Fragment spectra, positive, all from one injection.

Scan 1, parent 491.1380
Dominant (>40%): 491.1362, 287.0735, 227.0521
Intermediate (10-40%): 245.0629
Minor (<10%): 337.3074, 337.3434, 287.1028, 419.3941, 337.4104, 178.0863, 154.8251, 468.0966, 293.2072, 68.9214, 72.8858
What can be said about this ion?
Tentative composition C18H28NaO14+. A better scan would help confirm this. Retention time: 3.3 min.
Peak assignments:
- m/z 491.1362 C18H28NaO14+ precursor
- m/z 287.0735 C10H16NaO8+
- m/z 245.0629 C8H14NaO7+
- m/z 227.0521 C8H12NaO6+
Possible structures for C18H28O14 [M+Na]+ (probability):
- CC(=O)OCC1OC(OC2(COC(C)=O)OC(CO)C(O)C2O)C(O)C(OC(C)=O)C1O 0.10
- CC(=O)OCC1OC(OC2C(COC(C)=O)OC(O)C(OC(C)=O)C2O)C(O)C(O)C1O 0.10
- CC(=O)OCC1OC(OC2C(COC(C)=O)OC(OC(C)=O)C(O)C2O)C(O)C(O)C1O 0.10
- CC(=O)OC1C(OC2(CO)OC(CO)C(O)C2OC(C)=O)OC(CO)C(O)C1OC(C)=O 0.04
- none of these 0.66

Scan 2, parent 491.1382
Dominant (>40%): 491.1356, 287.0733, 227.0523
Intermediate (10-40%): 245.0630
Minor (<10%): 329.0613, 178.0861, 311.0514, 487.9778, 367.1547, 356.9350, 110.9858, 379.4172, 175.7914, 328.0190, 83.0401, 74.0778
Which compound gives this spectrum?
Tentatively CC(=O)OCC1OC(CO)(OC2OC(CO)C(O)C(OC(C)=O)C2O)C(O)C1OC(C)=O or a related isomer (C18H28O14, [M+Na]+). Retention time: 3.3 min.
Peak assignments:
- m/z 491.1356 C18H28NaO14+ precursor
- m/z 287.0733 C10H16NaO8+
- m/z 245.0630 C8H14NaO7+
- m/z 227.0523 C8H12NaO6+
Possible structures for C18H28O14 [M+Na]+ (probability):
- CC(=O)OCC1OC(OC2(CO)OC(COC(C)=O)C(OC(C)=O)C2O)C(O)C(O)C1O 0.06
- CC(=O)OCC1OC(OC2(COC(C)=O)OC(CO)C(O)C2O)C(O)C(OC(C)=O)C1O 0.04
- CC(=O)OCC1OC(CO)(OC2OC(CO)C(O)C(OC(C)=O)C2O)C(O)C1OC(C)=O 0.03
- none of these 0.87

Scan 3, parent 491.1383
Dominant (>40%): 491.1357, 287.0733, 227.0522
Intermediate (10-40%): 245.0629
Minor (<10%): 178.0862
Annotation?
Tentatively CC(=O)OCC1OC(CO)(OC2OC(CO)C(O)C(OC(C)=O)C2O)C(O)C1OC(C)=O or a related isomer (C18H28O14, [M+Na]+). Retention time: 3.3 min.
Peak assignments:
- m/z 491.1357 C18H28NaO14+ precursor
- m/z 287.0733 C10H16NaO8+
- m/z 245.0629 C8H14NaO7+
- m/z 227.0522 C8H12NaO6+
Possible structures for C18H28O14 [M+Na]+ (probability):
- CC(=O)OCC1OC(OC2(CO)OC(COC(C)=O)C(OC(C)=O)C2O)C(O)C(O)C1O 0.06
- CC(=O)OCC1OC(OC2(COC(C)=O)OC(CO)C(O)C2O)C(O)C(OC(C)=O)C1O 0.04
- CC(=O)OCC1OC(CO)(OC2OC(CO)C(O)C(OC(C)=O)C2O)C(O)C1OC(C)=O 0.03
- none of these 0.87

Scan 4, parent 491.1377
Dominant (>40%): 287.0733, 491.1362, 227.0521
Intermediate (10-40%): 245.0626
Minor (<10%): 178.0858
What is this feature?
Tentatively CC(=O)OCC1OC(CO)(OC2OC(CO)C(O)C(OC(C)=O)C2O)C(O)C1OC(C)=O or a related isomer (C18H28O14, [M+Na]+). Retention time: 3.3 min.
Peak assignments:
- m/z 491.1362 C18H28NaO14+ precursor
- m/z 287.0733 C10H16NaO8+
- m/z 245.0626 C8H14NaO7+
- m/z 227.0521 C8H12NaO6+
Possible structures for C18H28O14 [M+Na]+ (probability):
- CC(=O)OCC1OC(OC2(CO)OC(COC(C)=O)C(OC(C)=O)C2O)C(O)C(O)C1O 0.06
- CC(=O)OCC1OC(OC2(COC(C)=O)OC(CO)C(O)C2O)C(O)C(OC(C)=O)C1O 0.04
- CC(=O)OCC1OC(CO)(OC2OC(CO)C(O)C(OC(C)=O)C2O)C(O)C1OC(C)=O 0.03
- none of these 0.87

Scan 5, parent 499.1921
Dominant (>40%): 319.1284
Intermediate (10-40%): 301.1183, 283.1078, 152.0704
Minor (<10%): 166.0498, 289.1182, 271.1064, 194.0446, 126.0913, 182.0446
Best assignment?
Likely formula C22H30N2O11 ([M+H]+, ion C22H31N2O11+). Retention time: 3.3 min.
Peak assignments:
- m/z 319.1284 C16H19N2O5+
- m/z 301.1183 C16H17N2O4+
- m/z 289.1182 C15H17N2O4+
- m/z 271.1064 C15H15N2O3+
- m/z 194.0446 C9H8NO4+
- m/z 182.0446 C8H8NO4+
- m/z 166.0498 C8H8NO3+
- m/z 152.0704 C8H10NO2+
- m/z 126.0913 C7H12NO+

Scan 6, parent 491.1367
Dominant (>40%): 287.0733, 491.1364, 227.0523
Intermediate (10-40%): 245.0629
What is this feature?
Tentatively CC(=O)OCC1OC(CO)(OC2OC(CO)C(O)C(OC(C)=O)C2O)C(O)C1OC(C)=O or a related isomer (C18H28O14, [M+Na]+). Retention time: 3.4 min.
Peak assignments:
- m/z 491.1364 C18H28NaO14+ precursor
- m/z 287.0733 C10H16NaO8+
- m/z 245.0629 C8H14NaO7+
- m/z 227.0523 C8H12NaO6+
Possible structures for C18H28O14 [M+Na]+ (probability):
- CC(=O)OCC1OC(OC2(CO)OC(COC(C)=O)C(OC(C)=O)C2O)C(O)C(O)C1O 0.06
- CC(=O)OCC1OC(OC2(COC(C)=O)OC(CO)C(O)C2O)C(O)C(OC(C)=O)C1O 0.04
- CC(=O)OCC1OC(CO)(OC2OC(CO)C(O)C(OC(C)=O)C2O)C(O)C1OC(C)=O 0.03
- none of these 0.87

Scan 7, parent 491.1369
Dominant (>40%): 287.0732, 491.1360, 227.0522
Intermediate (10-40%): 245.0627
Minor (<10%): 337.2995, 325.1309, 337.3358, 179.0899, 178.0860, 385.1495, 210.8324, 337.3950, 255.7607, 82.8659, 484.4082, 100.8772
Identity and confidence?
Tentative composition C18H28NaO14+. A better scan would help confirm this. Retention time: 3.4 min.
Peak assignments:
- m/z 491.1360 C18H28NaO14+ precursor
- m/z 287.0732 C10H16NaO8+
- m/z 245.0627 C8H14NaO7+
- m/z 227.0522 C8H12NaO6+
Possible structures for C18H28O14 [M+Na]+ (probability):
- CC(=O)OCC1OC(OC2(COC(C)=O)OC(CO)C(O)C2O)C(O)C(OC(C)=O)C1O 0.12
- CC(=O)OCC1OC(OC2C(COC(C)=O)OC(O)C(OC(C)=O)C2O)C(O)C(O)C1O 0.11
- CC(=O)OCC1OC(OC2C(COC(C)=O)OC(OC(C)=O)C(O)C2O)C(O)C(O)C1O 0.11
- CC(=O)OC1C(OC2(CO)OC(CO)C(O)C2OC(C)=O)OC(CO)C(O)C1OC(C)=O 0.05
- none of these 0.61

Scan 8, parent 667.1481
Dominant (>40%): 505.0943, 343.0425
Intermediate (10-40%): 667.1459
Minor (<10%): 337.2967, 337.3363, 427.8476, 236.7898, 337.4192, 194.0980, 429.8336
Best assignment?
Likely formula C27H32O18 ([M+Na]+, ion C27H32NaO18+). A better scan would help confirm this. Retention time: 3.4 min.
Peak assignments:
- m/z 667.1459 C27H32NaO18+ precursor
- m/z 505.0943 C21H22NaO13+
- m/z 343.0425 C15H12NaO8+

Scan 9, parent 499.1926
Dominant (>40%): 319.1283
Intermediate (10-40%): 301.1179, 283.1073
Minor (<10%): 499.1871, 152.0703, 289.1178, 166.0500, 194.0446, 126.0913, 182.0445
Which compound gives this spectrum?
Likely formula C22H30N2O11 ([M+H]+, ion C22H31N2O11+). Retention time: 3.4 min.
Peak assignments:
- m/z 499.1871 C22H31N2O11+ precursor
- m/z 319.1283 C16H19N2O5+
- m/z 301.1179 C16H17N2O4+
- m/z 289.1178 C15H17N2O4+
- m/z 194.0446 C9H8NO4+
- m/z 166.0500 C8H8NO3+
- m/z 152.0703 C8H10NO2+
- m/z 126.0913 C7H12NO+

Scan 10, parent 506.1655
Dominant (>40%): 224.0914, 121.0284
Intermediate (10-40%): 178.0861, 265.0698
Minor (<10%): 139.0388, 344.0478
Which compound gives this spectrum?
Tentative composition C24H28NO11+. Another ion of the same compound would help confirm this. Retention time: 3.4 min.
Peak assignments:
- m/z 265.0698 C13H13O6+
- m/z 224.0914 C11H14NO4+
- m/z 178.0861 C10H12NO2+
- m/z 139.0388 C7H7O3+
- m/z 121.0284 C7H5O2+

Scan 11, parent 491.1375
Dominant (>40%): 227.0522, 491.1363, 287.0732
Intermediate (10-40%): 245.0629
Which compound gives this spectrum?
Tentatively CC(=O)OCC1OC(CO)(OC2OC(CO)C(O)C(OC(C)=O)C2O)C(O)C1OC(C)=O or a related isomer (C18H28O14, [M+Na]+). Retention time: 3.5 min.
Peak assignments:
- m/z 491.1363 C18H28NaO14+ precursor
- m/z 287.0732 C10H16NaO8+
- m/z 245.0629 C8H14NaO7+
- m/z 227.0522 C8H12NaO6+
Possible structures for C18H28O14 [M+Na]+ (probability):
- CC(=O)OCC1OC(OC2(CO)OC(COC(C)=O)C(OC(C)=O)C2O)C(O)C(O)C1O 0.06
- CC(=O)OCC1OC(OC2(COC(C)=O)OC(CO)C(O)C2O)C(O)C(OC(C)=O)C1O 0.04
- CC(=O)OCC1OC(CO)(OC2OC(CO)C(O)C(OC(C)=O)C2O)C(O)C1OC(C)=O 0.03
- none of these 0.87

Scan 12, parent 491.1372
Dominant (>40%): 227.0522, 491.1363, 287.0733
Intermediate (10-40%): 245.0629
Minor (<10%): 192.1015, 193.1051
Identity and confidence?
Tentatively CC(=O)OCC1OC(CO)(OC2OC(CO)C(O)C(OC(C)=O)C2O)C(O)C1OC(C)=O or a related isomer (C18H28O14, [M+Na]+). Retention time: 3.5 min.
Peak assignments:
- m/z 491.1363 C18H28NaO14+ precursor
- m/z 287.0733 C10H16NaO8+
- m/z 245.0629 C8H14NaO7+
- m/z 227.0522 C8H12NaO6+
Possible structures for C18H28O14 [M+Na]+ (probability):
- CC(=O)OCC1OC(OC2(CO)OC(COC(C)=O)C(OC(C)=O)C2O)C(O)C(O)C1O 0.06
- CC(=O)OCC1OC(OC2(COC(C)=O)OC(CO)C(O)C2O)C(O)C(OC(C)=O)C1O 0.04
- CC(=O)OCC1OC(CO)(OC2OC(CO)C(O)C(OC(C)=O)C2O)C(O)C1OC(C)=O 0.03
- none of these 0.87

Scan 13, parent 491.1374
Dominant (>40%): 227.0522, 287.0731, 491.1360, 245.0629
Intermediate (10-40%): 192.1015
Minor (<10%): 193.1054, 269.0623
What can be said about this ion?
Tentatively CC(=O)OCC1OC(CO)(OC2OC(CO)C(O)C(OC(C)=O)C2O)C(O)C1OC(C)=O or a related isomer (C18H28O14, [M+Na]+). Retention time: 3.5 min.
Peak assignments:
- m/z 491.1360 C18H28NaO14+ precursor
- m/z 287.0731 C10H16NaO8+
- m/z 269.0623 C10H14NaO7+
- m/z 245.0629 C8H14NaO7+
- m/z 227.0522 C8H12NaO6+
Possible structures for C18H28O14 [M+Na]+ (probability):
- CC(=O)OCC1OC(OC2(CO)OC(COC(C)=O)C(OC(C)=O)C2O)C(O)C(O)C1O 0.06
- CC(=O)OCC1OC(OC2(COC(C)=O)OC(CO)C(O)C2O)C(O)C(OC(C)=O)C1O 0.04
- CC(=O)OCC1OC(CO)(OC2OC(CO)C(O)C(OC(C)=O)C2O)C(O)C1OC(C)=O 0.03
- none of these 0.87

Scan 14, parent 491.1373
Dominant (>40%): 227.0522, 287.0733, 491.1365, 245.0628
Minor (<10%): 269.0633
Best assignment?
Tentatively CC(=O)OCC1OC(CO)(OC2OC(CO)C(O)C(OC(C)=O)C2O)C(O)C1OC(C)=O or a related isomer (C18H28O14, [M+Na]+). Retention time: 3.5 min.
Peak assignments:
- m/z 491.1365 C18H28NaO14+ precursor
- m/z 287.0733 C10H16NaO8+
- m/z 245.0628 C8H14NaO7+
- m/z 227.0522 C8H12NaO6+
Possible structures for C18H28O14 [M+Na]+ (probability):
- CC(=O)OCC1OC(OC2(CO)OC(COC(C)=O)C(OC(C)=O)C2O)C(O)C(O)C1O 0.06
- CC(=O)OCC1OC(OC2(COC(C)=O)OC(CO)C(O)C2O)C(O)C(OC(C)=O)C1O 0.04
- CC(=O)OCC1OC(CO)(OC2OC(CO)C(O)C(OC(C)=O)C2O)C(O)C1OC(C)=O 0.03
- none of these 0.87

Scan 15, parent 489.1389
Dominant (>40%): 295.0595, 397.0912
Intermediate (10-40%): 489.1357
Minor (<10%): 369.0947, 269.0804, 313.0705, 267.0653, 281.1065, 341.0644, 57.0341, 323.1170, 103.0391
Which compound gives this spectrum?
Likely formula C24H24O11 ([M+H]+, ion C24H25O11+). Retention time: 3.6 min.
Peak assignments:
- m/z 489.1357 C24H25O11+ precursor
- m/z 397.0912 C21H17O8+ loss of C3H8O3
- m/z 313.0705 C17H13O6+
- m/z 295.0595 C17H11O5+
- m/z 269.0804 C16H13O4+
- m/z 267.0653 C16H11O4+

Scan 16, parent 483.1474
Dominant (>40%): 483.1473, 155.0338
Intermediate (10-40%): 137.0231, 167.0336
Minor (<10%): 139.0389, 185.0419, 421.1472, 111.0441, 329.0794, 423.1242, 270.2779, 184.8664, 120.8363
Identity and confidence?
Tentative composition C20H28NaO12+. A better scan would help confirm this. Retention time: 3.6 min.
Peak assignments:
- m/z 483.1473 C20H28NaO12+ precursor
- m/z 423.1242 C18H24NaO10+ loss of C2H4O2
- m/z 421.1472 C19H26NaO9+ loss of CH2O3
- m/z 185.0419 C6H10NaO5+
- m/z 167.0336 C8H7O4+
- m/z 155.0338 C7H7O4+
- m/z 139.0389 C7H7O3+
- m/z 137.0231 C7H5O3+
- m/z 111.0441 C6H7O2+

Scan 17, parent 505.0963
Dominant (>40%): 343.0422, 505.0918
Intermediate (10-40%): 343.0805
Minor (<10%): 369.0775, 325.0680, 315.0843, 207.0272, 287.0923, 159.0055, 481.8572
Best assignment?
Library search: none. Ranked ion formulas (unconfirmed): C21H22NaO13+ (score 0.36, explains 95%). Mass differences fit C6H10O5 to 343.0422. Retention time: 3.6 min.

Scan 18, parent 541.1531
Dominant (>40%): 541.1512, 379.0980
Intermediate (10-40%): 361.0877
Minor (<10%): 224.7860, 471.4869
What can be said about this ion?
Tentative composition C22H30NaO14+. Retention time: 3.6 min.
Peak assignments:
- m/z 541.1512 C22H30NaO14+ precursor
- m/z 379.0980 C16H20NaO9+
- m/z 361.0877 C16H18NaO8+
Possible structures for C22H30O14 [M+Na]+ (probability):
- Arillatose B, COc1cc(C=CC(=O)OCC2OC(OC3(CO)OC(CO)C(O)C3O)C(O)C(O)C2O)ccc1O 0.12
- Sibiricose A5, COc1cc(C=CC(=O)OC2C(O)C(CO)OC2(CO)OC2OC(CO)C(O)C(O)C2O)ccc1O 0.10
- COc1cc(C=CC(=O)OC2C(O)C(CO)OC(OC3(CO)OC(CO)C(O)C3O)C2O)ccc1O 0.04
- COc1cc(C=CC(=O)OCC2OC(CO)(OC3OC(CO)C(O)C(O)C3O)C(O)C2O)ccc1O 0.04
- none of these 0.70

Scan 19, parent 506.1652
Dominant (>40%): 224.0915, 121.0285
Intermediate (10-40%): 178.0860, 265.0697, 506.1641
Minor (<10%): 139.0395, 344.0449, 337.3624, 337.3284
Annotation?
Ion formula C24H28NO11+; adduct and structure open. A better scan would help confirm this. Retention time: 3.7 min.
Peak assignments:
- m/z 506.1641 C24H28NO11+ precursor
- m/z 265.0697 C13H13O6+
- m/z 224.0915 C11H14NO4+
- m/z 178.0860 C10H12NO2+
- m/z 139.0395 C7H7O3+
- m/z 121.0285 C7H5O2+

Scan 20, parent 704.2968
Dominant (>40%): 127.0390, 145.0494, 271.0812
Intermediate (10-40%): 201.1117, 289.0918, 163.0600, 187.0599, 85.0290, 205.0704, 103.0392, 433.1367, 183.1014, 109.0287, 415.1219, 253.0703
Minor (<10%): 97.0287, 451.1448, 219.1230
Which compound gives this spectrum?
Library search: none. Formula: undetermined. By mass alone: 109.0287 C6H5O2+, 103.0392 C4H7O3+, 97.0287 C5H5O2+, 85.0290 C4H5O2+. Retention time: 3.8 min.

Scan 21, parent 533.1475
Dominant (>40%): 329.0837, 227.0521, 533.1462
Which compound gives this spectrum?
Likely formula C20H30O15 ([M+Na]+, ion C20H30NaO15+). Retention time: 4.0 min.
Peak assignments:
- m/z 533.1462 C20H30NaO15+ precursor
- m/z 329.0837 C12H18NaO9+
- m/z 227.0521 C8H12NaO6+
Possible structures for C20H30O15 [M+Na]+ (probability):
- CC(=O)OCC1OC(OC2(COC(C)=O)OC(CO)C(O)C2O)C(OC(C)=O)C(O)C1OC(C)=O 0.06
- CC(=O)OCC1OC(OC2(COC(C)=O)OC(CO)C(O)C2O)C(OC(C)=O)C(OC(C)=O)C1O 0.05
- none of these 0.89

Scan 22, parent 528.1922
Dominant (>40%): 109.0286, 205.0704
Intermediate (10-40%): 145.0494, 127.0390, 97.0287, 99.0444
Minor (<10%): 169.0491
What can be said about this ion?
Tentatively CC(=O)OCC1OC(OC2(COC(C)=O)OC(CO)C(O)C2O)C(OC(C)=O)C(OC(C)=O)C1O or a related isomer (C20H30O15, [M+NH4]+). Retention time: 4.0 min.
Peak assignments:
- m/z 205.0704 C8H13O6+
- m/z 169.0491 C8H9O4+
- m/z 109.0286 C6H5O2+
- m/z 99.0444 C5H7O2+
- m/z 97.0287 C5H5O2+
Possible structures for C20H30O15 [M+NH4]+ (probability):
- CC(=O)OCC1OC(OC2(COC(C)=O)OC(CO)C(O)C2O)C(OC(C)=O)C(OC(C)=O)C1O 0.22
- CC(=O)OC1C(OC2(CO)OC(CO)C(OC(C)=O)C2OC(C)=O)OC(CO)C(O)C1OC(C)=O 0.05
- CC(=O)OCC1OC(OC2OC(COC(C)=O)C(OC(C)=O)C(OC(C)=O)C2O)C(O)C(O)C1O 0.04
- none of these 0.69

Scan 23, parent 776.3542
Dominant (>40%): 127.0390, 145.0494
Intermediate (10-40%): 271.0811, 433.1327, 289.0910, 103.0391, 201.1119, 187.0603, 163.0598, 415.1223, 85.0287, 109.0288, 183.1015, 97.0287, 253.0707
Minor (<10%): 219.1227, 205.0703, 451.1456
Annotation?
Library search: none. Formula: undetermined. By mass alone: 109.0288 C6H5O2+, 103.0391 C4H7O3+, 97.0287 C5H5O2+, 85.0287 C4H5O2+. Retention time: 4.2 min.

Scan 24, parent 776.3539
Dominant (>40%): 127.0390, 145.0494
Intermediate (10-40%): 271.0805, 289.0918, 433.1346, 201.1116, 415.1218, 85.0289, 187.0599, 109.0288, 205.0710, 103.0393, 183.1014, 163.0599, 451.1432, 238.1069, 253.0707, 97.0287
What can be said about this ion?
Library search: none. Formula: undetermined. By mass alone: 109.0288 C6H5O2+, 103.0393 C4H7O3+, 97.0287 C5H5O2+, 85.0289 C4H5O2+. Retention time: 4.2 min.

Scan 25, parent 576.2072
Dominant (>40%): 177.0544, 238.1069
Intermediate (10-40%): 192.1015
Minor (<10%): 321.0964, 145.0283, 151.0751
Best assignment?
Likely formula C28H33NO12 ([M+H]+, ion C28H34NO12+). Retention time: 4.3 min.
Peak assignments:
- m/z 321.0964 C16H17O7+
- m/z 238.1069 C12H16NO4+
- m/z 192.1015 C11H14NO2+
- m/z 177.0544 C10H9O3+

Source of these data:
Organism: Aechmea nudicaulis
Acquired on: Orbitrap Fusion
Sample metadata: material: stem; setting: botanical garden, adult live plants
Title: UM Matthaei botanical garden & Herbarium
Keywords: Plant peptides
